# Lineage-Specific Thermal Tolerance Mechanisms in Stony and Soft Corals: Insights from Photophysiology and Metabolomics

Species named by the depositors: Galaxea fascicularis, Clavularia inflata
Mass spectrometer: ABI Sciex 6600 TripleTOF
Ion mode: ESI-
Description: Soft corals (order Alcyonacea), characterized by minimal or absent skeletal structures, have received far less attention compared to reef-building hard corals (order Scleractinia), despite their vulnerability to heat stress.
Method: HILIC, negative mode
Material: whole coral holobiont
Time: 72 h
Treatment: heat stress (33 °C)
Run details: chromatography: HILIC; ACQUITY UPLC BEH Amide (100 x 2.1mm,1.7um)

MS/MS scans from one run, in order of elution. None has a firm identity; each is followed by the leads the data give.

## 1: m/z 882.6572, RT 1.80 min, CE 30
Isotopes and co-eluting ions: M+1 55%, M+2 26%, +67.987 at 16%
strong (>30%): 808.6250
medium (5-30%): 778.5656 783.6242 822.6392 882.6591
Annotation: Neutral losses: C2H4O2 to 822.6392. Tentative composition C50H93NO9P-.

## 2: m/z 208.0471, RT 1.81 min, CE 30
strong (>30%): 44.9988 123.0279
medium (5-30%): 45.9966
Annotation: Tentative composition C7H6N5O3-. Much of the strong signal is not assigned to this ion. The spectrum may be mixed.

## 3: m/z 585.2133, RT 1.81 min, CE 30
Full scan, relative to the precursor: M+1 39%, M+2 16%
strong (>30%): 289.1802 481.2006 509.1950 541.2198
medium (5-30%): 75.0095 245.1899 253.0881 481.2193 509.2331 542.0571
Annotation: Small ions: 75.0095 C2H3O3-. Tentative formulas, best first: C27H38O12P- (score 0.24, explains 95%).

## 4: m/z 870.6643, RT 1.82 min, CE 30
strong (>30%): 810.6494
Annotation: Neutral losses: C2H4O2 to 810.6494. Probably HexCer 41:2;O3, C47H89NO9, as [M+CH3COO]-.

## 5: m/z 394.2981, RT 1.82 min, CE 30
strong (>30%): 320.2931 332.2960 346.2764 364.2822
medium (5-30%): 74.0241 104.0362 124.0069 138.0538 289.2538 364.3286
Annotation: Likely formula C23H41NO4 ([M-H]-, ion C23H40NO4-). A better scan would help confirm this.

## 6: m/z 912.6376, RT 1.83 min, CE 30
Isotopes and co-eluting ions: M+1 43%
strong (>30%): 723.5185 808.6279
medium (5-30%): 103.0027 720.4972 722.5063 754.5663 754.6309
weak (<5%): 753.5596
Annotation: Tentative composition C50H91NO11P-. This ion alone may not settle the call.

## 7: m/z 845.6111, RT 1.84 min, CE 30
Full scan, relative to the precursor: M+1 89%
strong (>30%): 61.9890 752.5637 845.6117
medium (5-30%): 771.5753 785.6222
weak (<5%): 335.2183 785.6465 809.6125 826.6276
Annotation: Tentative composition C46H87NO10P-. The selected precursor is its M+1 isotope peak.

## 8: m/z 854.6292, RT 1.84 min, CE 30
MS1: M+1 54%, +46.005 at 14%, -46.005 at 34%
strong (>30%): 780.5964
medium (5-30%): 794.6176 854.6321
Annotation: The ion is C48H89NO9P-.

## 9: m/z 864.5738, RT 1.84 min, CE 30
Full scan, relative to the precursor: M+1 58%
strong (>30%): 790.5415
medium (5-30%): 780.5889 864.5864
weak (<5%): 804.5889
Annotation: A weak lead: PC 38:6, C46H80NO8P, [M+CH3COO]-.

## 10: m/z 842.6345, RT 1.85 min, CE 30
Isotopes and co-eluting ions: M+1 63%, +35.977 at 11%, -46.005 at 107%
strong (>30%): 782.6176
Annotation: Neutral losses: C2H4O2 to 782.6176. Tentative composition C47H88NO11-.

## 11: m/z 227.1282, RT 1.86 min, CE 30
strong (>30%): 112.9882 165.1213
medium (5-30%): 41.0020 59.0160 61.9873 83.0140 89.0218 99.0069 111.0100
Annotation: Tentative composition C12H19O4-. Much of the strong signal is not assigned to this ion. The spectrum may be mixed.

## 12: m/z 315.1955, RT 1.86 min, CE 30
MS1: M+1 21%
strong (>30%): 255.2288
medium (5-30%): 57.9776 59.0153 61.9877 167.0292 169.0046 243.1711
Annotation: Tentative composition C20H27O3-. Much of the strong signal is not assigned to this ion.

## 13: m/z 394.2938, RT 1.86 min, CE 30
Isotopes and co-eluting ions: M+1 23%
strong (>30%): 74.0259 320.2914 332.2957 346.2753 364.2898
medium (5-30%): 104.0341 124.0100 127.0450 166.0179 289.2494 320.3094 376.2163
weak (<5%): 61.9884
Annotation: Tentative composition C23H40NO4-. A better scan would help confirm this.

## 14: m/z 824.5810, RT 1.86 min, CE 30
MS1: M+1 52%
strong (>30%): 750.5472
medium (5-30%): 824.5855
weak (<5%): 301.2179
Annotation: A weak lead: PC O-36:5, C44H80NO7P, [M+CH3COO]-.

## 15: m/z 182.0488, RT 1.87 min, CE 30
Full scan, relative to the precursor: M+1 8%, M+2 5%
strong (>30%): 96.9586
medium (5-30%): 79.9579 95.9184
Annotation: Tentative composition C5H12NO4S-. A better scan would help confirm this.

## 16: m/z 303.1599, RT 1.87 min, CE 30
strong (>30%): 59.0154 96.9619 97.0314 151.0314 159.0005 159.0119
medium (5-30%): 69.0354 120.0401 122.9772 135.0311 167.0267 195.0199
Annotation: Tentative composition C18H23O4-. Much of the strong signal is not assigned to this ion. The spectrum may be mixed.
